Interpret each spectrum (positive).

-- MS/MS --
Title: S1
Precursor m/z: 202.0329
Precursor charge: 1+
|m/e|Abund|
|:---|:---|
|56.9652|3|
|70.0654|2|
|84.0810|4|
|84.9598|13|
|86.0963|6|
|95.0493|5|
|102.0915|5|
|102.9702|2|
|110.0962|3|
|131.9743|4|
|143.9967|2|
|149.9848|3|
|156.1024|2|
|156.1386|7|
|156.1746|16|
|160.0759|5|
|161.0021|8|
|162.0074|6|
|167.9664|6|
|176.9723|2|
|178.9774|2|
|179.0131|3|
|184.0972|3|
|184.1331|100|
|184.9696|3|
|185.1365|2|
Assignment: Likely inorganic or metal-containing ion. A better scan would help confirm this. (p = 0.78). Eluted at 3.6 min.

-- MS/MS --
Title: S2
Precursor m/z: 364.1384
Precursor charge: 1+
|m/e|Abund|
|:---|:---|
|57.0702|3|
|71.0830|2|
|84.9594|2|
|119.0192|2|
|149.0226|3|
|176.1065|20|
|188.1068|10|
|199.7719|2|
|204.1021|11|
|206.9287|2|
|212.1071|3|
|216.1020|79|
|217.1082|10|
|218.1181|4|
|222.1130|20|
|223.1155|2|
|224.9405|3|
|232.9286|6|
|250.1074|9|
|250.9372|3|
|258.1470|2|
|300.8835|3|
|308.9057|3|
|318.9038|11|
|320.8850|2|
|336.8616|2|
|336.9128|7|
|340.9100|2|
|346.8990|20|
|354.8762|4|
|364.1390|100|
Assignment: Best ion formula, uncertain: C18H22NO7+. This ion alone may not settle the call. (p = 0.51). Eluted at 3.5 min.
Annotated peaks: 364.1390 = precursor; 250.1074 = C13H16NO4+; 222.1130 = C12H16NO3+; 218.1181 = C13H16NO2+; 216.1020 = C13H14NO2+; 204.1021 = C12H14NO2+; 188.1068 = C12H14NO+; 176.1065 = C11H14NO+

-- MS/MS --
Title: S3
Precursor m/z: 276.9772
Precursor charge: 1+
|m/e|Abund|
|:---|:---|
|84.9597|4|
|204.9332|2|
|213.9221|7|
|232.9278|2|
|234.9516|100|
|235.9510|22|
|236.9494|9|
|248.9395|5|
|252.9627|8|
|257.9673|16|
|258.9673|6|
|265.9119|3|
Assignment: Likely inorganic or metal-containing ion. (p = 0.80). Eluted at 3.6 min.

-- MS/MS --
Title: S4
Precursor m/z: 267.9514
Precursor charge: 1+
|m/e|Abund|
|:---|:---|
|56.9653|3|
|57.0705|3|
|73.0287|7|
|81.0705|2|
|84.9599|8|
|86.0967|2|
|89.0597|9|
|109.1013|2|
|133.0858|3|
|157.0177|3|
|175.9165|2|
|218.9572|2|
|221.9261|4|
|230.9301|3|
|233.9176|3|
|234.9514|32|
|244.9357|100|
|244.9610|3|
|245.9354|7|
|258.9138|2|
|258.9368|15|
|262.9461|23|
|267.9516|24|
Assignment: Likely inorganic or metal-containing ion. (p = 0.80). Eluted at 3.5 min.

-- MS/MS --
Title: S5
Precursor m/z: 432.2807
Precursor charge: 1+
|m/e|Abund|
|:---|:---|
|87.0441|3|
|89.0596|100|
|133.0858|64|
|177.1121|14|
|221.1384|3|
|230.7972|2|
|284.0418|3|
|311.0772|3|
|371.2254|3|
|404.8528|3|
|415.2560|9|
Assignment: Likely Nonaethylene glycol, OCCOCCOCCOCCOCCOCCOCCOCCOCCO (C18H38O10, [M+NH4]+). Class: Organooxygen compounds. (p = 0.88). Eluted at 3.6 min.
Annotated peaks: 177.1121 = C8H17O4+; 133.0858 = C6H13O3+; 89.0596 = C4H9O2+
Candidates for C18H38O10 [M+NH4]+, with the chance of each: Nonaethylene glycol, OCCOCCOCCOCCOCCOCCOCCOCCOCCO 88%; something else 12%

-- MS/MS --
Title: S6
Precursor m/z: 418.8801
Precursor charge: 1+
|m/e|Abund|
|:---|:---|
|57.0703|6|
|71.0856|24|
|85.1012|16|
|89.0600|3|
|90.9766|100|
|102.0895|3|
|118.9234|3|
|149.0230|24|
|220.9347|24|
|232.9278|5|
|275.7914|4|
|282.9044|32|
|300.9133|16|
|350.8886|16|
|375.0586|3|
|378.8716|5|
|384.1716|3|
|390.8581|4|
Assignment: Likely inorganic or metal-containing ion. (p = 0.80). Eluted at 3.5 min.

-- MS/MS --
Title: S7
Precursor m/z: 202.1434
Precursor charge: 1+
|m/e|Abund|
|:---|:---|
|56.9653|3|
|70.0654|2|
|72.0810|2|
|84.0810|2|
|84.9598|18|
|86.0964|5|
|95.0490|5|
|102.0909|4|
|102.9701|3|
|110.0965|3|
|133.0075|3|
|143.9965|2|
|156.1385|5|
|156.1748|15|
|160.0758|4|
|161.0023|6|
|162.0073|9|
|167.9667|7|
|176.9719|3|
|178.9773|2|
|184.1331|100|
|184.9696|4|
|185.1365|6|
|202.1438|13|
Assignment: Best ion formula, uncertain: C10H20NO3+. (p = 0.88). Eluted at 3.5 min.
Annotated peaks: 202.1438 = precursor; 184.1331 = C10H18NO2+ loss of H2O; 156.1385 = C9H18NO+ loss of CH2O2; 95.0490 = C6H7O+; 86.0964 = C5H12N+

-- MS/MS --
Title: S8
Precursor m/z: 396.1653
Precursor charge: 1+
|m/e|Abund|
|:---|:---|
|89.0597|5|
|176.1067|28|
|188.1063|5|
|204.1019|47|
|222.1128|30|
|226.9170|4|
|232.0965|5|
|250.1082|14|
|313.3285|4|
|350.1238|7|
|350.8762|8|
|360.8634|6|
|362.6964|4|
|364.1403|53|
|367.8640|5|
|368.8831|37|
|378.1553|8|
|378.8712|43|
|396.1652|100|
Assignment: Best ion formula, uncertain: C19H26NO8+. (p = 0.61). Eluted at 3.5 min.
Annotated peaks: 396.1652 = precursor; 378.1553 = C19H24NO7+ loss of H2O; 364.1403 = C18H22NO7+ loss of CH4O; 350.1238 = C17H20NO7+ loss of C2H6O; 250.1082 = C13H16NO4+; 232.0965 = C13H14NO3+; 222.1128 = C12H16NO3+; 204.1019 = C12H14NO2+; 188.1063 = C12H14NO+; 176.1067 = C11H14NO+; 89.0597 = C4H9O2+

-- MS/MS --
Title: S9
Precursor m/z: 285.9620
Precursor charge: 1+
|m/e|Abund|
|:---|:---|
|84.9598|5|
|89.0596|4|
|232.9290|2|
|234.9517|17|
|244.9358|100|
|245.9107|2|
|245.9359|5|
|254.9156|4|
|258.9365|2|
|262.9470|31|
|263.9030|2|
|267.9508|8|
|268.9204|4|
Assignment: Likely inorganic or metal-containing ion. (p = 0.80). Eluted at 3.6 min.

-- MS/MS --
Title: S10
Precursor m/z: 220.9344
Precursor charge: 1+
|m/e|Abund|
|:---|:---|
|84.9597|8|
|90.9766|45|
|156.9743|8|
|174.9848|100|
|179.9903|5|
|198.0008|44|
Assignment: Likely inorganic or metal-containing ion. (p = 0.80). Eluted at 3.4 min.

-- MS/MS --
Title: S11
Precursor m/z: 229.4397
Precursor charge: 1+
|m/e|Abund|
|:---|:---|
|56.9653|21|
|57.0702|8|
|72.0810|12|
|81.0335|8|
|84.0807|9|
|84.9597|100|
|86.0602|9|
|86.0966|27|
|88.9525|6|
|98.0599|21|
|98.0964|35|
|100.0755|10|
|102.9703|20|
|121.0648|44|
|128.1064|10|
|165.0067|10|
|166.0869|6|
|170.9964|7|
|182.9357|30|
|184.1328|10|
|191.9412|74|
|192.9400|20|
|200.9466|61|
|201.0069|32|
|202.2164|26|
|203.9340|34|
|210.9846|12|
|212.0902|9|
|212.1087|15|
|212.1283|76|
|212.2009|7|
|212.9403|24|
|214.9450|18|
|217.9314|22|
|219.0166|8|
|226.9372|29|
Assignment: Unknown. Eluted at 3.6 min.

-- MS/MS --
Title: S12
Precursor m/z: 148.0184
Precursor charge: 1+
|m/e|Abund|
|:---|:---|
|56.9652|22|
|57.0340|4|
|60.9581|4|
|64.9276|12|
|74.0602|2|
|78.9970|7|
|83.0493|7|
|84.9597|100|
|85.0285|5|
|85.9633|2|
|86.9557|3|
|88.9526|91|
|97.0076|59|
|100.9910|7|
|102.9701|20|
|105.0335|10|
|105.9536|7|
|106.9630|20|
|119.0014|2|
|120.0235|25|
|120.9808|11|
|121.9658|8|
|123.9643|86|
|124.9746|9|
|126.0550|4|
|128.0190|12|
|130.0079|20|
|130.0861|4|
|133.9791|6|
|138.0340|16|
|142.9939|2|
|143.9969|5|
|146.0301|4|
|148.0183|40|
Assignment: Precursor loses H2O to 130.0079, CO to 120.0235. Fragments with one fitting formula: 85.0285 C4H5O2+, 83.0493 C5H7O+. Eluted at 3.6 min.

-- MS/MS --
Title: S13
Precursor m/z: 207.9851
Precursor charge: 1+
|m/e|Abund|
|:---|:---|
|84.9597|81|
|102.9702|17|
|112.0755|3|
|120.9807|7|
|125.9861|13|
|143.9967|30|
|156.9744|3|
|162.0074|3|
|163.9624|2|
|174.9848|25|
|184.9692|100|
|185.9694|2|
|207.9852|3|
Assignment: Likely inorganic or metal-containing ion. (p = 0.80). Eluted at 3.6 min.

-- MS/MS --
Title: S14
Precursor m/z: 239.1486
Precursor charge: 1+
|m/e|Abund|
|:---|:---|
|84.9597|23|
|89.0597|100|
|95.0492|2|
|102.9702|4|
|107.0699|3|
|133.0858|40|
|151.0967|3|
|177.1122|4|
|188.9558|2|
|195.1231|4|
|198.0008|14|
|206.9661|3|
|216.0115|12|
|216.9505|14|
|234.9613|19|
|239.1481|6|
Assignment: Likely pentaethylene glycol, OCCOCCOCCOCCOCCO (C10H22O6, [M+H]+). Class: Organooxygen compounds. (p = 0.87). Eluted at 3.6 min.
Annotated peaks: 239.1481 = precursor; 133.0858 = C6H13O3+; 89.0597 = C4H9O2+
Candidates for C10H22O6 [M+H]+, with the chance of each: pentaethylene glycol, OCCOCCOCCOCCOCCO 87%; something else 13%

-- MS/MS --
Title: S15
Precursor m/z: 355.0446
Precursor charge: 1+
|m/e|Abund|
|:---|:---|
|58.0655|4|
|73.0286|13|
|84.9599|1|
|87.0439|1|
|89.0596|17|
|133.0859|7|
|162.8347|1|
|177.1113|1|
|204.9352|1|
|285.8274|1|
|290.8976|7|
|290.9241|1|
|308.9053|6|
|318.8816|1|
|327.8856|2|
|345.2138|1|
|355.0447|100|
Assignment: Fragments with one fitting formula: 133.0859 C6H13O3+, 89.0596 C4H9O2+, 87.0439 C4H7O2+, 73.0286 C3H5O2+, 58.0655 C3H8N+. Possible markers: 133.0859 (polyethylene glycol unit), 89.0596 (polyethylene glycol unit). Formula candidates: C10H17N2O8P2+ 0.30. Eluted at 3.6 min.

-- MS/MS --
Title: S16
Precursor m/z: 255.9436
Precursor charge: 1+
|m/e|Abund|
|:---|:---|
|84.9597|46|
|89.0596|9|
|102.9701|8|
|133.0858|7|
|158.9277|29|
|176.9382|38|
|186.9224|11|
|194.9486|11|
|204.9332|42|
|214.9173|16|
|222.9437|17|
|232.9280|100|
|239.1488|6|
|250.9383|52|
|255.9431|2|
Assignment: Likely inorganic or metal-containing ion. (p = 0.80). Eluted at 3.5 min.

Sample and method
Acquired on: Q Exactive
Study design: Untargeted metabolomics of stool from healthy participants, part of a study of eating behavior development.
Run type: standard
Method: C18 RP-UHPLC, Q Exactive, positive mode
Study: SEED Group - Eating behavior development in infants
Keywords: Metabolomics
